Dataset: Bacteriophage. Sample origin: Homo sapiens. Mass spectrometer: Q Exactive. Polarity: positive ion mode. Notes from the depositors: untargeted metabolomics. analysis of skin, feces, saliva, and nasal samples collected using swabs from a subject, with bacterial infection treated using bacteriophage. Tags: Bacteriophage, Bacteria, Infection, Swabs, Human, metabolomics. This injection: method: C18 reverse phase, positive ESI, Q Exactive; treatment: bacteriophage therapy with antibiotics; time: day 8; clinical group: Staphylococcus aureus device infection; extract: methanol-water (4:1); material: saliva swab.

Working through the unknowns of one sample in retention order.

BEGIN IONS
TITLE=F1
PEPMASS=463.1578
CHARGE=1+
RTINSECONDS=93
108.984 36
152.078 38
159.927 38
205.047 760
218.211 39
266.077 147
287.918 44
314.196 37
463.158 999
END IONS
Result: Ion formula probably C21H28NaO10+.
Peak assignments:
  m/z 463.158 precursor
  m/z 266.077 C11H15NaO6+•
  m/z 205.047 C9H10NaO4+

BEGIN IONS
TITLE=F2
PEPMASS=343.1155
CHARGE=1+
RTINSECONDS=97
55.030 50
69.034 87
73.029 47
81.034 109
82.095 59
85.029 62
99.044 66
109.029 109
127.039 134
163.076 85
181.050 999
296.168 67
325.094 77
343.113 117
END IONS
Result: Candidate ion formulas, none certain: C12H24O9P+ (score 0.51, explains 77%); C17H20NaO6+ (score 0.34, explains 77%); C15H15N6O4+ (score 0.14, explains 82%). If right, neutral C12H23O9P, [M+H]+. If C12H24O9P+: main product ions: 181.050 C9H9O4+, 163.076 C10H11O2+, 127.039 C6H7O3+, 109.029 C6H5O2+, 99.044 C5H7O2+, 85.029 C4H5O2+, 81.034 C5H5O+, 73.029 C3H5O2+, 69.034 C4H5O+. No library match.

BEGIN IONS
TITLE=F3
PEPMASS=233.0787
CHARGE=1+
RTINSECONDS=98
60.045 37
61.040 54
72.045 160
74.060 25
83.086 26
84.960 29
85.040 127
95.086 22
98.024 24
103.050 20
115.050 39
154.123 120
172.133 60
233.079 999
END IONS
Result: Fragments with one fitting formula: 115.050 C4H7N2O2+, 103.050 C3H7N2O2+, 98.024 C4H4NO2+, 95.086 C7H11+, 85.040 C3H5N2O+, 83.086 C6H11+, 74.060 C3H8NO+, 72.045 C3H6NO+, 60.045 C2H6NO+. No confident formula. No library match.

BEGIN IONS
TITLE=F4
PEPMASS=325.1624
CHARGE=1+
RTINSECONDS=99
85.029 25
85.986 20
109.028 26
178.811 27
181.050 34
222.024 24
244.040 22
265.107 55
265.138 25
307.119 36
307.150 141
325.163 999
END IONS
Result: Composition C15H26NaO6+; not identified further. This scan alone may not settle the call.

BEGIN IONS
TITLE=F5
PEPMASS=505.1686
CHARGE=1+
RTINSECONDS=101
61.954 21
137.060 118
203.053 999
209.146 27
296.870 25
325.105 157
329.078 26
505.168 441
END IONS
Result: Tentatively Hovetrichoside A, COc1cc(C(CO)C(OC2OC(CO)C(O)C(O)C2O)c2ccc(O)c(OC)c2)ccc1O or a related isomer (C23H30O11, [M+Na]+).
Peak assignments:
  m/z 505.168 precursor
  m/z 325.105 C17H18NaO5+
  m/z 203.053 C6H12NaO6+
  m/z 137.060 C8H9O2+
Possible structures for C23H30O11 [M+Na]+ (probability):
  Hovetrichoside A, COc1cc(C(CO)C(OC2OC(CO)C(O)C(O)C2O)c2ccc(O)c(OC)c2)ccc1O (60%)
  not listed (40%)

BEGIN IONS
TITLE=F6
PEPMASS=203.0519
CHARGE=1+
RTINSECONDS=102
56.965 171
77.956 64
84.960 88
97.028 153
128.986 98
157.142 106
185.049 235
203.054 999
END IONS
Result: Likely calcium adduct ion: CaC8H16OCl+.

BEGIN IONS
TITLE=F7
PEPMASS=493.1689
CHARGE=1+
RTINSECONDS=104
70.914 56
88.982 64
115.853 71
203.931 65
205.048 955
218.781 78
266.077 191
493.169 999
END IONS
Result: C22H30NaO11+; most likely C22H30O11 as [M+Na]+. No structure assigned. This scan alone may not settle the call.
Peak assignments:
  m/z 493.169 precursor
  m/z 266.077 C11H15NaO6+•
  m/z 205.048 C9H10NaO4+
Possible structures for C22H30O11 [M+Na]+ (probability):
  COc1cc(C(O)C(CO)Oc2c(OC)cc(C(O)C(O)CO)cc2OC)cc(OC)c1O (in silico) (16%)
  not listed (84%)

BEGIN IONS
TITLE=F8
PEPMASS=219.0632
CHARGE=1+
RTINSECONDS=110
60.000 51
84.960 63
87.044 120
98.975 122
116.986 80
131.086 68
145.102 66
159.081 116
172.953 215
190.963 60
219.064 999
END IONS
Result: Composition C10H12NaO4+; not identified further. Another ion of the same compound would help confirm this.

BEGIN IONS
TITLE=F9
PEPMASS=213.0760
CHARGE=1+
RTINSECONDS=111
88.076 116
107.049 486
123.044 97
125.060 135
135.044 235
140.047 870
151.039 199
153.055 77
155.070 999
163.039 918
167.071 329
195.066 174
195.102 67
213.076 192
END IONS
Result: [M+H]+ of C10H12O5, probably Danielone, COc1cc(C(=O)CO)cc(OC)c1O. Class: Organooxygen compounds.
Peak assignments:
  m/z 213.076 precursor
  m/z 195.066 C10H11O4+ (loss of H2O)
  m/z 167.071 C9H11O3+ (loss of CH2O2)
  m/z 163.039 C9H7O3+ (loss of CH6O2)
  m/z 155.070 C8H11O3+ from *c1cc(OC)c(O)c(OC)c1
  m/z 153.055 C8H9O3+ from *c1cc(OC)c(O)c(OC)c1
  m/z 151.039 C8H7O3+ (loss of C2H6O2)
  m/z 140.047 C7H8O3+•
  m/z 135.044 C8H7O2+ methylenedioxybenzyl or methoxybenzoyl
  m/z 125.060 C7H9O2+ (loss of C3H4O3)
  m/z 123.044 C7H7O2+ (loss of C3H6O3)
  m/z 107.049 C7H7O+
Possible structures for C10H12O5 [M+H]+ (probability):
  Danielone, COc1cc(C(=O)CO)cc(OC)c1O (74%)
  not listed (26%)

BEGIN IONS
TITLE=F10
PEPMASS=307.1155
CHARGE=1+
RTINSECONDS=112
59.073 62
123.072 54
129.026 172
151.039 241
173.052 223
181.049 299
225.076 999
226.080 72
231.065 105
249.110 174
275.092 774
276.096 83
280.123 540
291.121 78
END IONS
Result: Ion formula probably C14H20NaO6+.

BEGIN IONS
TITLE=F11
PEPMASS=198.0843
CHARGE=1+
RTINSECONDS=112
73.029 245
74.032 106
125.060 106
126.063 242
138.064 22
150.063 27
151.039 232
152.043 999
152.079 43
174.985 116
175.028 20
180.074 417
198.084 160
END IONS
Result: Composition C10H13O4+; not identified further. What was isolated is the M+1 isotope of that ion.

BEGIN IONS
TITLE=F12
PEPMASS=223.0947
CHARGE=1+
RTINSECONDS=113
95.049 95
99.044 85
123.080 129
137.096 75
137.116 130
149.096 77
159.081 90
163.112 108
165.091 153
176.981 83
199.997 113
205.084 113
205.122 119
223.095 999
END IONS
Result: C10H16NaO4+; most likely C10H16O4 as [M+Na]+. No structure assigned.
Peak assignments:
  m/z 223.095 precursor
  m/z 205.084 C10H14NaO3+ (loss of H2O)
  m/z 165.091 C10H13O2+ (loss of H3NaO2)
  m/z 149.096 C10H13O+ (loss of H3NaO3)
  m/z 137.096 C9H13O+ (loss of CH3NaO3)
  m/z 123.080 C8H11O+
  m/z 99.044 C5H7O2+
  m/z 95.049 C6H7O+

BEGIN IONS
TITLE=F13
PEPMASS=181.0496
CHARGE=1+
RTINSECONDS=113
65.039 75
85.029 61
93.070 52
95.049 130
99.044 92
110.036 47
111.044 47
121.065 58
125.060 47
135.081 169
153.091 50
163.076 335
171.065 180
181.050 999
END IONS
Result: Composition C9H9O4+; not identified further.

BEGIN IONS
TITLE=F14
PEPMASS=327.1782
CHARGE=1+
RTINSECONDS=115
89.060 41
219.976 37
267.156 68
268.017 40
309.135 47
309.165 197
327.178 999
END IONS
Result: Ion formula probably C15H28NaO6+. This scan alone may not settle the call.

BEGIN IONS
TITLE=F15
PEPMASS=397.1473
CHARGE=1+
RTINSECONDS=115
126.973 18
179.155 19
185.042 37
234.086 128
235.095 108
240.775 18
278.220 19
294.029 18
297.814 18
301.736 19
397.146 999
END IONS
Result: C17H26NaO9+; most likely C17H26O9 as [M+Na]+. No structure assigned. This scan alone may not settle the call.
Peak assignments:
  m/z 397.146 precursor
  m/z 235.095 C11H16NaO4+
  m/z 234.086 C11H15NaO4+•
  m/z 185.042 C6H10NaO5+
Possible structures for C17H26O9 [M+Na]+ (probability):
  Dihydrosyringin, COc1cc(CCCO)cc(OC)c1OC1OC(CO)C(O)C(O)C1O (9%)
  COc1cc(CCCO)cc(CO)c1OC1OC(CO)C(O)C(O)C1O (6%)
  CCC(O)c1cc(OC)c(OC2OC(CO)C(O)C(O)C2O)c(OC)c1 (4%)
  not listed (81%)

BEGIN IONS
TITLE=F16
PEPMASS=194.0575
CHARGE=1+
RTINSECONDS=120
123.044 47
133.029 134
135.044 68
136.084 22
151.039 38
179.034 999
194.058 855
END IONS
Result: Likely calcium adduct ion: CaC4H14N2O4+.

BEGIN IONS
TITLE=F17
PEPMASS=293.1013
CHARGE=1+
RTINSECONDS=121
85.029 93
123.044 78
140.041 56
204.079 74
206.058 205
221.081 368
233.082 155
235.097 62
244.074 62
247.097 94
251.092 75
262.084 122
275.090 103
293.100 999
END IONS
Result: Candidate ion formulas, none certain: C15H17O6+ (score 0.89, explains 78%). If right, neutral C15H16O6, [M+H]+. If C15H17O6+: fragments: 251.092 C13H15O5+, 247.097 C14H15O4+, 235.097 C13H15O4+, 233.082 C13H13O4+, 221.081 C12H13O4+, 123.044 C7H7O2+, 85.029 C4H5O2+. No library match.

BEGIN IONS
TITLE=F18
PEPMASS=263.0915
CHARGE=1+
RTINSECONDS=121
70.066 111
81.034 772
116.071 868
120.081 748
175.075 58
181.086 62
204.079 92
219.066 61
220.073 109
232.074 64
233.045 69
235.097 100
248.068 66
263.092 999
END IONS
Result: Neutral losses: CO to 235.097. Fragments with one fitting formula: 120.081 C8H10N+, 116.071 C5H10NO2+, 81.034 C5H5O+, 70.066 C4H8N+. No confident formula. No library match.

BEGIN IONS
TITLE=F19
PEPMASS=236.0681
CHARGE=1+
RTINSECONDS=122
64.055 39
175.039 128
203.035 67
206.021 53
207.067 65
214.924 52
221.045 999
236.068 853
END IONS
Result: Ion formula probably C13H11NNaO2+. Another ion of the same compound would help confirm this.
Peak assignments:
  m/z 236.068 precursor
  m/z 221.045 C12H8NNaO2+•
  m/z 175.039 C11H6NNa+•

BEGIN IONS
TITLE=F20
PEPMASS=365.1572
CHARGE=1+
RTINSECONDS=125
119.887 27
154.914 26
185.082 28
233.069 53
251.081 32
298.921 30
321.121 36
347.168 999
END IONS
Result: Composition C14H30KO8+; not identified further. Another ion of the same compound would help confirm this.

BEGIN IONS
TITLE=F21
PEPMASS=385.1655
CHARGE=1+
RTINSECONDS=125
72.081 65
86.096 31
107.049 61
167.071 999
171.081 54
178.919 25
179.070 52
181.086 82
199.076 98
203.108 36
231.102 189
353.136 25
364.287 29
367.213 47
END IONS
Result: C22H25O6+; most likely C22H24O6 as [M+H]+. No structure assigned.
Peak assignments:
  m/z 231.102 C14H15O3+
  m/z 199.076 C13H11O2+
  m/z 181.086 C10H13O3+
  m/z 179.070 C10H11O3+
  m/z 171.081 C12H11O+
  m/z 167.071 C9H11O3+
  m/z 107.049 C7H7O+

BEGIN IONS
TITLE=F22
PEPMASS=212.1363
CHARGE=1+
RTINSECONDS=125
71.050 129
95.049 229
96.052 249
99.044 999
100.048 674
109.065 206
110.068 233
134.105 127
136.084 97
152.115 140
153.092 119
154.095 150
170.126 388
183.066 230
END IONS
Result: Composition C12H19O3+; not identified further. What was isolated is the M+1 isotope of that ion.

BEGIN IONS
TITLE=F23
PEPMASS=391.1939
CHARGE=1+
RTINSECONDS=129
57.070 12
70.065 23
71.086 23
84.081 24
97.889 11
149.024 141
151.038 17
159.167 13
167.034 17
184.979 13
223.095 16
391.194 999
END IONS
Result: Fragments with one fitting formula: 84.081 C5H10N+, 71.086 C5H11+, 70.065 C4H8N+, 57.070 C4H9+. No confident formula. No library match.

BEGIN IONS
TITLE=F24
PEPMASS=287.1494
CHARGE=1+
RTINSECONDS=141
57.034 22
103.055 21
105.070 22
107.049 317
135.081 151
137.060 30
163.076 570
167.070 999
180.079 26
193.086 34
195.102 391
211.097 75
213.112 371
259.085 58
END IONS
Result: Tentatively COc1cc(CCCO)cc(OC)c1OC(CO)CO (C14H22O6, [M+H]+). Class: Benzene and substituted derivatives.
Peak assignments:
  m/z 213.112 C11H17O4+ (loss of C3H6O2)
  m/z 211.097 C11H15O4+ (loss of C3H8O2)
  m/z 195.102 C11H15O3+ (loss of C3H8O3)
  m/z 167.070 C9H11O3+
  m/z 135.081 C9H11O+
  m/z 107.049 C7H7O+
Possible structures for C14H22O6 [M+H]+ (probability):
  COc1cc(CCCO)cc(OC)c1OC(CO)CO (68%)
  not listed (32%)

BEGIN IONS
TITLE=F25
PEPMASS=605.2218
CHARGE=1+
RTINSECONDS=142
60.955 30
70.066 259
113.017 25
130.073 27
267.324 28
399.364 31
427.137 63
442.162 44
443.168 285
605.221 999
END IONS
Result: Neutral losses: C6H10O5 to 443.168. Fragments with one fitting formula: 70.066 C4H8N+. No confident formula. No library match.

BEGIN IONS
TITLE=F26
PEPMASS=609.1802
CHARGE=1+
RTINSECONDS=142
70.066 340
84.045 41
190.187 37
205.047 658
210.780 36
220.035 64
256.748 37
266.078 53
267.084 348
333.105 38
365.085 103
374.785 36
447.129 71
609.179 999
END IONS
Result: Neutral losses: C6H10O5 to 447.129. Fragments with one fitting formula: 84.045 C4H6NO+, 70.066 C4H8N+. No confident formula. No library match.

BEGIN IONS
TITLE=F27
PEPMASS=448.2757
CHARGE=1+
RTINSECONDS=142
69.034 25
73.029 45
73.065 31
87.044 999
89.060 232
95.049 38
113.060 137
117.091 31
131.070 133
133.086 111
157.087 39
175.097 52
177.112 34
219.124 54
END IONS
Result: Ion formula probably C18H42NO11+.
Peak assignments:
  m/z 219.124 C10H19O5+
  m/z 175.097 C8H15O4+
  m/z 133.086 C6H13O3+
  m/z 131.070 C6H11O3+
  m/z 113.060 C6H9O2+
  m/z 89.060 C4H9O2+
  m/z 87.044 C4H7O2+
  m/z 73.029 C3H5O2+

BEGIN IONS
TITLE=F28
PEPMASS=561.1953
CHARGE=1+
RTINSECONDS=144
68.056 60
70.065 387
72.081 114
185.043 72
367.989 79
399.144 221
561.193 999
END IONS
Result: Fragments with one fitting formula: 72.081 C4H10N+, 70.065 C4H8N+. No confident formula. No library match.

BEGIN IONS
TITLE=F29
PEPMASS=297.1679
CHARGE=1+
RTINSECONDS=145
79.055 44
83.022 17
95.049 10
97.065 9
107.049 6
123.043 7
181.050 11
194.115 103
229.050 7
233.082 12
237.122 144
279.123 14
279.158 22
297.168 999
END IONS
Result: Neutral losses: H2O to 279.158. Fragments with one fitting formula: 97.065 C6H9O+, 95.049 C6H7O+, 79.055 C6H7+. No confident formula. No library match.
